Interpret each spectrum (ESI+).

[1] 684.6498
121.1040,5
135.1178,9
139.1117,5 C9H15O+
197.0808,8
225.0746,8
252.2686,12 C17H34N+
253.2678,4
254.2808,6
264.2682,49 C18H34N+
265.2559,20
270.2765,7
282.2787,100 C18H36NO+
283.2826,27
300.2898,48 C18H38NO2+
301.2932,9
318.2990,8 C18H40NO3+
337.1921,4
352.2483,5
384.3849,10 C24H50NO2+
425.3426,7
426.3942,4 C26H52NO3+
631.6125,5
648.6254,20 C42H82NO3+ (loss of 2 H2O)
649.6232,7
666.6395,50 C42H84NO4+ (loss of H2O)
667.6371,14
668.6450,5
682.5456,4
Assignment: Tentatively the lipid Cer 42:0;O4 (C42H85NO5, [M+H]+). Confidence 0.52. tR 561 s.

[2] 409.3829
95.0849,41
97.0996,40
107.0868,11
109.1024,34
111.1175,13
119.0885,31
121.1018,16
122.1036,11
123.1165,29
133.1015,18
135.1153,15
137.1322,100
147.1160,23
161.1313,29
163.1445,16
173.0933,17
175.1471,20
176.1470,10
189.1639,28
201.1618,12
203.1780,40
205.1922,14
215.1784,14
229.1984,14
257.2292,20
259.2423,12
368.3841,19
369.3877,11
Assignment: Composition C30H49+; not identified further. A better scan would help confirm this. tR 565 s.

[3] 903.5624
515.2350,7 C34H31N2O3+
533.2538,27
534.2588,12
547.2347,32 C33H31N4O4+
548.2385,10
575.2629,6 C35H35N4O4+
576.2599,6
579.2640,7
591.2577,12 C35H35N4O5+
592.2640,18
593.2741,75 C35H37N4O5+
594.2782,24
595.2596,6
606.2435,9
607.2521,39 C35H35N4O6+
608.2596,26 C35H36N4O6+•
609.2650,20
610.2719,10
825.5245,7
826.5358,6
883.5405,9
884.5413,6
885.5524,42 C55H73N4O6+ (loss of H2O)
886.5588,24 C55H74N4O6+•
887.5564,7
900.5427,5
901.5382,25
903.5633,100 C55H75N4O7+ (precursor)
Assignment: C55H75N4O7+; most likely C55H74N4O7 as [M+H]+. No structure assigned. Class: Tetrapyrroles and derivatives. Confidence 0.79. tR 571 s.

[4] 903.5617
520.2475,6 C34H34NO4+
533.2555,4
548.2857,3
592.2643,5
593.2749,9 C35H37N4O5+
594.2813,3
625.2653,6 C35H37N4O7+
626.2670,3
674.3061,3
675.3161,100 C40H43N4O6+
676.3193,48
677.3243,10
885.5653,3
887.5686,6
903.5618,49 C55H75N4O7+ (precursor)
Assignment: Best ion formula, uncertain: C55H75N4O7+. A better scan would help confirm this. Confidence 0.80. tR 618 s.

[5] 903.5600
520.2457,16
521.2487,12
531.2354,10 C32H35O7+
533.2491,10
547.2578,10 C35H35N2O4+
548.2817,20 C36H38NO4+
549.1921,8 C34H29O7+
549.2498,14 C33H33N4O4+
559.2468,7 C37H35O5+
575.2689,8
576.2687,9 C32H38N3O7+
577.2323,11 C35H33N2O6+
591.2633,100 C37H37NO6+•
592.2701,55 C37H38NO6+
593.2676,29
594.2828,12 C37H40NO6+
607.2090,8
608.2629,29 C37H38NO7+
609.2689,94 C35H37N4O6+
610.2701,33
623.2552,17
625.2238,10
635.2917,8
759.4127,7 C46H55N4O6+
885.5462,15
886.5496,12
901.5560,18
903.5620,84
Assignment: Best ion formula, uncertain: C55H75N4O7+. A better scan would help confirm this. Confidence 0.81. tR 602 s.

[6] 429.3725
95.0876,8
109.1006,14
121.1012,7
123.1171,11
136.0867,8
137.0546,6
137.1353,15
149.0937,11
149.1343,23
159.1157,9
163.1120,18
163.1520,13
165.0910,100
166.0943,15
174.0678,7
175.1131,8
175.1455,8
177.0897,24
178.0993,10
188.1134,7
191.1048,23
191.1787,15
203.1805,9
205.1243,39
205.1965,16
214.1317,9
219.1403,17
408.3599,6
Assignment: Composition C29H49O2+; not identified further. tR 594 s.

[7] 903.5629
531.2500,5
533.2536,18
534.2610,7
535.2607,4
547.2360,5 C33H31N4O4+
549.2524,4
575.2488,4 C31H35N4O7+
591.2640,6 C37H37NO6+•
592.2654,18 C35H36N4O5+•
593.2740,43 C35H37N4O5+
594.2731,17 C36H38N2O6+•
595.2834,4
607.2484,8
608.2587,4
609.2716,13 C35H37N4O6+
797.5347,3
825.5287,10 C53H69N4O4+ (loss of C2H6O3)
826.5355,5
827.5452,3 C53H71N4O4+ (loss of C2H4O3)
867.5509,5
883.5338,4
884.5332,4
885.5515,49 C55H73N4O6+ (loss of H2O)
886.5558,26 C55H74N4O6+•
887.5557,9
900.5394,6
901.5413,12
903.5624,100 C55H75N4O7+ (precursor)
Assignment: C55H75N4O7+; most likely C55H74N4O7 as [M+H]+. No structure assigned. Confidence 0.79. tR 570 s.

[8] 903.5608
492.2584,3
520.2444,4 C29H34N3O6+
575.2661,4
591.2609,14 C35H35N4O5+
592.2626,6
593.2742,13 C35H37N4O5+
594.2753,3
607.2583,9
608.2657,4 C37H38NO7+
609.2654,5
625.2659,6 C35H37N4O7+
674.3082,5 C42H44NO7+
675.3184,100 C40H43N4O6+
676.3210,36
677.3242,10
885.5576,7
886.5543,4
887.5510,4
903.5599,44
Assignment: Best ion formula, uncertain: C55H75N4O7+. A better scan would help confirm this. Confidence 0.80. tR 620 s.

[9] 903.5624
460.2244,9
492.2538,9 C33H34NO3+
519.2372,13
520.2444,40 C29H34N3O6+
521.2538,19
531.2380,19
533.2553,29
534.2574,8
548.2786,31 C36H38NO4+
549.2609,10
559.2333,9 C34H31N4O4+
591.2587,100 C35H35N4O5+
592.2657,68 C37H38NO6+
593.2729,79 C35H37N4O5+
594.2809,28 C35H38N4O5+•
595.2831,8
607.2601,7
608.2585,23
609.2693,52 C35H37N4O6+
610.2728,16
758.4420,10 C49H60NO6+
801.4600,35 C49H61N4O6+
802.4673,11 C51H64NO7+
871.5273,7
872.5436,7
885.5568,14
901.5530,7
903.5610,87 C55H75N4O7+ (precursor)
Assignment: C55H75N4O7+; most likely C55H74N4O7 as [M+H]+. No structure assigned. Confidence 0.82. tR 596 s.

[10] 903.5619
520.2419,11 C29H34N3O6+
521.2480,7
531.2353,9 C32H35O7+
531.2819,5 C27H39N4O7+
532.2381,11
533.2471,6
547.2214,11 C34H31N2O5+
548.2850,6
549.2433,5
559.2388,5
561.2452,5
575.2599,5
591.2590,93 C35H35N4O5+
592.2665,58 C37H38NO6+
593.2722,27
594.2677,9
607.2584,18 C37H37NO7+•
608.2701,12
609.2700,48 C35H37N4O6+
610.2693,28 C36H38N2O7+•
625.2703,10
627.2612,5
745.3825,5 C46H53N2O7+
868.5349,5
885.5541,29 C55H73N4O6+ (loss of H2O)
899.4969,5
901.5519,20
903.5653,100 C55H75N4O7+ (precursor)
Assignment: C55H75N4O7+; most likely C55H74N4O7 as [M+H]+. No structure assigned. Confidence 0.84. tR 603 s.

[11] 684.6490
123.1159,6 C9H15+
132.1025,5 C6H14NO2+
133.1033,6
149.1315,9 C11H17+
177.1339,8
177.1640,8 C13H21+
181.1183,6
187.1494,7
189.1605,9
201.1734,6
250.2291,6
252.2699,22
264.2665,51
265.2515,28 C18H33O+
266.2538,7
270.2801,12 C17H36NO+
282.2790,100 C18H36NO+
283.2777,22
300.2907,32 C18H38NO2+
318.2896,6
352.2478,5
384.3791,10
407.3297,6
482.3808,7
648.6293,12 C42H82NO3+ (loss of 2 H2O)
649.6325,10
666.6338,33
667.6359,22
Assignment: Tentatively the lipid Cer 42:0;O4 (C42H85NO5, [M+H]+). A better scan would help confirm this. Confidence 0.69. tR 563 s.

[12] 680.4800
383.1403,8 C22H24O4P+
437.3413,10
438.3451,3
439.2051,28 C26H32O4P+
440.2052,8
495.2643,100 C30H40O4P+
496.2667,34
497.2714,6
551.3291,69 C34H48O4P+
552.3288,29
607.3849,63
608.3878,25
609.3926,4
663.4521,19 C42H64O4P+ (loss of NH3)
664.4563,9
665.4747,6
666.4584,5
Assignment: Best ion formula, uncertain: C42H67NO4P+. Confidence 0.86. tR 616 s.

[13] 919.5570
520.2537,22
533.2550,27
534.2582,18 C30H36N3O6+
548.2784,23 C36H38NO4+
575.2617,31 C34H39O8+
581.2377,21 C33H33N4O6+
592.2697,36 C37H38NO6+
593.2756,93 C35H37N4O5+
594.2805,28
605.2296,15 C36H33N2O7+
606.2411,15
607.2452,20 C36H35N2O7+
608.2655,15 C37H38NO7+
609.2659,16
623.2596,22 C36H37N3O7+•
625.2607,26
641.2595,28 C35H37N4O8+
642.2679,19 C35H38N4O8+•
643.2708,33
747.3809,23
748.3792,17 C44H52N4O7+•
801.4656,18 C54H61N2O4+
883.5366,31 C55H71N4O6+ (loss of 2 H2O)
884.5529,20
901.5527,46
902.5598,32
917.5477,23
919.5568,100 C55H75N4O8+ (precursor)
Assignment: C55H75N4O8+; most likely C55H74N4O8 as [M+H]+. No structure assigned. Confidence 0.74. tR 565 s.

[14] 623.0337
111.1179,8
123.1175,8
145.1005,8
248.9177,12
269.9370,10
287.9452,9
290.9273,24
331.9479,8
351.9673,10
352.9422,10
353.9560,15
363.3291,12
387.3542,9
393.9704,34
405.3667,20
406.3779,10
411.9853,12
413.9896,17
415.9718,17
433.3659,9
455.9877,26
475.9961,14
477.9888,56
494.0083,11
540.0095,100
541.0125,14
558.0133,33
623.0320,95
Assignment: Fragments with one fitting formula: 145.1005 C11H13+, 123.1175 C9H15+. No formula scored well. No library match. tR 590 s.

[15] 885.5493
201.1662,4
239.1047,4
518.2659,4
533.2543,59 C33H33N4O3+
534.2561,20
560.2405,3
561.2535,5
592.2711,48 C37H38NO6+
593.2741,100 C35H37N4O5+
594.2795,43
595.2748,10
609.2722,6 C35H37N4O6+
867.5380,37 C55H71N4O5+ (loss of H2O)
868.5505,28 C55H72N4O5+•
869.5407,5
885.5546,52 C55H73N4O6+ (precursor)
Assignment: Best ion formula, uncertain: C55H73N4O6+. A better scan would help confirm this. Confidence 0.82. tR 591 s.

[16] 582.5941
281.2957,19 C18H37N2+
282.2785,100 C18H36NO+
283.2812,19
299.3058,38 C18H39N2O+
300.3140,5
537.5356,5 C34H69N2O2+ (loss of C2H7N)
538.5398,3
Assignment: Likely N-[2-(hexadecanoylamino)ethyl]octadecanamide, CCCCCCCCCCCCCCCCCC(=O)NCCNC(=O)CCCCCCCCCCCCCCC or a close isomer (C36H72N2O2, [M+NH4]+). Confidence 0.71. tR 623 s.
Chance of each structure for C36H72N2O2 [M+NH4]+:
- N-[2-(hexadecanoylamino)ethyl]octadecanamide, CCCCCCCCCCCCCCCCCC(=O)NCCNC(=O)CCCCCCCCCCCCCCC: 71%
- something else: 29%

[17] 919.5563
460.2217,12 C27H30N3O4+
519.2372,14
520.2434,37 C29H34N3O6+
533.2505,24 C32H37O7+
548.2720,12
575.2603,13 C32H37N3O7+•
581.2309,22
582.2484,11 C35H36NO7+
591.2618,25 C35H35N4O5+
592.2625,31 C32H38N3O8+
593.2745,95 C35H37N4O5+
594.2784,19
605.2446,27
606.2560,16
607.2574,16 C35H35N4O6+
609.2631,16
625.2648,44 C35H37N4O7+
640.2471,13
641.2604,40 C35H37N4O8+
642.2599,12
643.2725,19 C35H39N4O8+
747.3809,23
845.5216,11 C52H69N4O6+ (loss of C3H6O2)
899.5357,12
901.5356,26
902.5565,12 C55H74N4O7+•
917.5330,28
919.5568,100 C55H75N4O8+ (precursor)
Assignment: C55H75N4O8+; most likely C55H74N4O8 as [M+H]+. No structure assigned. Confidence 0.77. tR 564 s.

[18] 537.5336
281.2961,17 C18H37N2+
282.2787,100 C18H36NO+
283.2841,17
299.3072,10
Assignment: Tentatively N-[2-(hexadecanoylamino)ethyl]hexadecanamide, CCCCCCCCCCCCCCCC(=O)NCCNC(=O)CCCCCCCCCCCCCCC or a related isomer (C34H68N2O2, [M+H]+). Class: Fatty Acyls. Confidence 0.68. tR 622 s.
Chance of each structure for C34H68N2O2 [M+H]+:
- N-[2-(hexadecanoylamino)ethyl]hexadecanamide, CCCCCCCCCCCCCCCC(=O)NCCNC(=O)CCCCCCCCCCCCCCC: 68%
- something else: 32%

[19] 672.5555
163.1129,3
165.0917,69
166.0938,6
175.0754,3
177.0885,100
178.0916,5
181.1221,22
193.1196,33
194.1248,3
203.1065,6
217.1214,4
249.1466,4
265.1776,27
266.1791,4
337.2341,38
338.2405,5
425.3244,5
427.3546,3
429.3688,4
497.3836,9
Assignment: Best ion formula, uncertain: C42H74NO5+. A better scan would help confirm this. tR 574 s.

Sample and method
Organism or sample type: Atta texana
Instrument: maXis
Sample metadata: extract: dichloromethane-methanol (2:1); method: C18 reversed phase LC, maXis Q-TOF, ESI positive; material: fungus garden; setting: fungus garden layer A
Project: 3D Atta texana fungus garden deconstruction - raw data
